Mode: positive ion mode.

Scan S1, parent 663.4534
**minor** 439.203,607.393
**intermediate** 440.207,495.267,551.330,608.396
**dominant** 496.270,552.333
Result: Likely Tris(2,4-di-tert-butylphenyl)phosphate, CC(C)(C)c1ccc(OP(=O)(Oc2ccc(C(C)(C)C)cc2C(C)(C)C)Oc2ccc(C(C)(C)C)cc2C(C)(C)C)c(C(C)(C)C)c1 (C42H63O4P, [M+H]+). Retention 1259 s.

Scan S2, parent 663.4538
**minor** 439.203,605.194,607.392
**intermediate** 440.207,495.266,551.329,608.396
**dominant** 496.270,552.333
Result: Likely Tris(2,4-di-tert-butylphenyl)phosphate, CC(C)(C)c1ccc(OP(=O)(Oc2ccc(C(C)(C)C)cc2C(C)(C)C)Oc2ccc(C(C)(C)C)cc2C(C)(C)C)c(C(C)(C)C)c1 (C42H63O4P, [M+H]+). Retention 1268 s.

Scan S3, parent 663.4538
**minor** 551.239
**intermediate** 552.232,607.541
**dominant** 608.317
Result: Composition C42H64O4P+; not identified further. A better scan would help confirm this. Some main peaks are unassigned, so the spectrum may be mixed. Retention 1268 s.

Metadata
Organism or sample type: Homo sapiens
Mass spectrometer: LTQ Velos ETD
Material: blood plasma
Method: LC-MS/MS lipidomics positive mode
Clinical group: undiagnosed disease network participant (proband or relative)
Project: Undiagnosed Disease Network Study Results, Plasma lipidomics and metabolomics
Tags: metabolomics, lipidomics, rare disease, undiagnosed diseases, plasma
